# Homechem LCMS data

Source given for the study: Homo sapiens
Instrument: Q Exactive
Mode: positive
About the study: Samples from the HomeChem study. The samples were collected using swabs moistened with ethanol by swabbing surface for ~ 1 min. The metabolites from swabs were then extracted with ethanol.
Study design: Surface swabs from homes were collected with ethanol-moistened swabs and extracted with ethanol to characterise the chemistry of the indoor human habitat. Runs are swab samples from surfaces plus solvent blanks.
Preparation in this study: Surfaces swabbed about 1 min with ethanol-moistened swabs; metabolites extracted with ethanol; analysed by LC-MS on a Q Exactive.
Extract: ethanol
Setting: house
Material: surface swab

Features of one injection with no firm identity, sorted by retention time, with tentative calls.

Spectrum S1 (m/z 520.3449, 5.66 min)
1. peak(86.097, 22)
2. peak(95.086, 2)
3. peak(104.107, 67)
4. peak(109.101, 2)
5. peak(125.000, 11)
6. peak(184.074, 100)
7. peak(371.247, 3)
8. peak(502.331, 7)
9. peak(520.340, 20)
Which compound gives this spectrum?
Ranked ion formulas (unconfirmed): C33H46NO4+ (91% of fragment height). If C33H46NO4+: peaks explained: 502.331 C33H44NO3+, 104.107 C5H14NO+, 86.097 C5H12N+.

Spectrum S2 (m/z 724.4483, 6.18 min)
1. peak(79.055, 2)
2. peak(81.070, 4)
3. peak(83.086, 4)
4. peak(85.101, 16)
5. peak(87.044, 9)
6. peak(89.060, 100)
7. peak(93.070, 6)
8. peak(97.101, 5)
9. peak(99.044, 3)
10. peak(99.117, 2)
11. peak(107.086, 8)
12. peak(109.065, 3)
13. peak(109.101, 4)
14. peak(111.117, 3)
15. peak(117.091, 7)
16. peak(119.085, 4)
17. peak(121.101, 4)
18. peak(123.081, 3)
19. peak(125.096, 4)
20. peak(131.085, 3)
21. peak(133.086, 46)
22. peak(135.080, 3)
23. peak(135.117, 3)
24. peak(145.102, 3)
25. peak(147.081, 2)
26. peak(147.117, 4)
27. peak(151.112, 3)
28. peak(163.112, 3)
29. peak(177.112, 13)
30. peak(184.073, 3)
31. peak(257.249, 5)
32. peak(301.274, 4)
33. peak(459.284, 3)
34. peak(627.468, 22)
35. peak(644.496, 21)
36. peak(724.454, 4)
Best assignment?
C32H70NO14S+; most likely C32H66O14S as [M+NH4]+. No structure assigned.
Candidates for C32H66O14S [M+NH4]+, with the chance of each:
- CCCCCCCCCCCCOCCOCCOCCOCCOCCOCCOCCOCCOCCOCCOS(=O)(=O)O: 0.44
- none of these: 0.56
Peak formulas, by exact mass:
- 85.101: C6H13+
- 87.044: C4H7O2+
- 89.060: C4H9O2+
- 93.070: C7H9+
- 97.101: C7H13+
- 107.086: C8H11+
- 117.091: C6H13O2+
- 119.085: C9H11+
- 177.112: C8H17O4+
- 257.249: C16H33O2+
- 301.274: C18H37O3+
- 627.468: C32H67O11+
- 724.454: C32H70NO14S+ precursor

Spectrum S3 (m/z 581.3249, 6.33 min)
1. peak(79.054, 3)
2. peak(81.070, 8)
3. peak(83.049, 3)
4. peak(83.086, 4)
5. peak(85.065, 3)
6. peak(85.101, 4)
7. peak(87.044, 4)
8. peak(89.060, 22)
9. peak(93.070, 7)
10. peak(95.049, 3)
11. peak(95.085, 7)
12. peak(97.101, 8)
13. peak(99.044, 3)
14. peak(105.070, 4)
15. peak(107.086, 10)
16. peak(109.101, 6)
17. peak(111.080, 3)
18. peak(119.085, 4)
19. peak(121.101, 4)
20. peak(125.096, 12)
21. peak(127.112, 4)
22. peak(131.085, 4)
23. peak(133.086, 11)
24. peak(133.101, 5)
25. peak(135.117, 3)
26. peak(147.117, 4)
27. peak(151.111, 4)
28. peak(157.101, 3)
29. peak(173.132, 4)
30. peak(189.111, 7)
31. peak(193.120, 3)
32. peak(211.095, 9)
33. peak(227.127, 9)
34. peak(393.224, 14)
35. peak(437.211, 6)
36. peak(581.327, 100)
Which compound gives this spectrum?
Fragments with one fitting formula: 157.101 C12H13+, 147.117 C11H15+, 135.117 C10H15+, 131.085 C10H11+, 127.112 C8H15O+, 119.085 C9H11+, 109.101 C8H13+, 107.086 C8H11+, 105.070 C8H9+, 97.101 C7H13+, 95.085 C7H11+, 95.049 C6H7O+, 93.070 C7H9+, 89.060 C4H9O2+, 87.044 C4H7O2+, 85.101 C6H13+, 85.065 C5H9O+, 83.086 C6H11+, 83.049 C5H7O+, 81.070 C6H9+, 79.054 C6H7+. Often a marker: 89.060 (polyethylene glycol unit); isomers are possible.

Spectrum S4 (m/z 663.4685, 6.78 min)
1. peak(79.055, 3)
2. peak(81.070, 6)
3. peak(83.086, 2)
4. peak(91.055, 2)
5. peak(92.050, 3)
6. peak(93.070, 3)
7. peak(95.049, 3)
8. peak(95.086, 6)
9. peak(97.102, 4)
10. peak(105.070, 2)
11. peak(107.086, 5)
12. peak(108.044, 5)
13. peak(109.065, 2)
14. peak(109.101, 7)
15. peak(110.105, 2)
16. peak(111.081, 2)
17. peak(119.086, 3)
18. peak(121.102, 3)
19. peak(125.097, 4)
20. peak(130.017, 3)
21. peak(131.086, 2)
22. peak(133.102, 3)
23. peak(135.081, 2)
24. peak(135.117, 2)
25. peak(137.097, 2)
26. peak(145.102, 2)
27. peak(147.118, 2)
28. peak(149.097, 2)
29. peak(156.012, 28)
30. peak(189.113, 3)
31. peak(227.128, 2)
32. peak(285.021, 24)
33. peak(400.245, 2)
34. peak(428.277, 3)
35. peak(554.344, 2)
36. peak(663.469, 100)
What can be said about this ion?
The ion is C33H68NaO11+. This ion alone may not settle the call.

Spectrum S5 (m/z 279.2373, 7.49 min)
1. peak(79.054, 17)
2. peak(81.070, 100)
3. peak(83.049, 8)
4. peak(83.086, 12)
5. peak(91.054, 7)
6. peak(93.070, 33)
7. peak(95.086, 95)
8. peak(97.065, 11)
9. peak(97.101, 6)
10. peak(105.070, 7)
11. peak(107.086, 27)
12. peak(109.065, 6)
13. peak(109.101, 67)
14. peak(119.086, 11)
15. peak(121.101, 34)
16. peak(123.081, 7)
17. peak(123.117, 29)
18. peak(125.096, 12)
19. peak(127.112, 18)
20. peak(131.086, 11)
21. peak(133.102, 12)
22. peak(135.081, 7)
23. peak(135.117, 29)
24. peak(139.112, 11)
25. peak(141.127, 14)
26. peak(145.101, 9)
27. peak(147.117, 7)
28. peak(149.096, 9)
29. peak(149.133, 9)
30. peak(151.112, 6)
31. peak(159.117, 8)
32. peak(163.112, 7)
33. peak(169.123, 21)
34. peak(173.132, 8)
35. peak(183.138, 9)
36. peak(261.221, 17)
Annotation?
Fragments with one fitting formula: 79.054 C6H7+.

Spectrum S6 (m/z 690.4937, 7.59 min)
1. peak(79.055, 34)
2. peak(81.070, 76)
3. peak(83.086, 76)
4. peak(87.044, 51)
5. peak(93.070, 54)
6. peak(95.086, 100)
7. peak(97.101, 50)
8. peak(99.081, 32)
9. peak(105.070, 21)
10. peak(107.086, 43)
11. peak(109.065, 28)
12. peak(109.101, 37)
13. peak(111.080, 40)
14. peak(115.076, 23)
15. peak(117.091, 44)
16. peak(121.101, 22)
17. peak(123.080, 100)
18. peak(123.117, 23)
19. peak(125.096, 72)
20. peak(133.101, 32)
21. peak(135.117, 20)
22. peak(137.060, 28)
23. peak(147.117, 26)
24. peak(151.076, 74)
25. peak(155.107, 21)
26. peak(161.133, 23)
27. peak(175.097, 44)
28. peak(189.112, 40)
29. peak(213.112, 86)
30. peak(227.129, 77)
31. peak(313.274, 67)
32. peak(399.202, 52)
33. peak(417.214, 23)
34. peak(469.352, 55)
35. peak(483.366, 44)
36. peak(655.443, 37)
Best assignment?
Ranked ion formulas (unconfirmed): C40H68NO8+ (96% of fragment height). The first would be C40H67NO8 as [M+H]+. If C40H68NO8+: fragments: 469.352 C27H49O6+, 399.202 C20H31O8+, 313.274 C19H37O3+, 227.129 C12H19O4+, 213.112 C11H17O4+, 189.112 C9H17O4+, 175.097 C8H15O4+, 161.133 C12H17+, 155.107 C9H15O2+, 151.076 C9H11O2+, 147.117 C11H15+, 137.060 C8H9O2+, 135.117 C10H15+, 123.117 C9H15+, 117.091 C6H13O2+, 115.076 C6H11O2+, 111.080 C7H11O+, 109.101 C8H13+, 109.065 C7H9O+, 107.086 C8H11+, 105.070 C8H9+, 99.081 C6H11O+, 97.101 C7H13+, 95.086 C7H11+, 93.070 C7H9+, 87.044 C4H7O2+, 83.086 C6H11+, 81.070 C6H9+, 79.055 C6H7+.
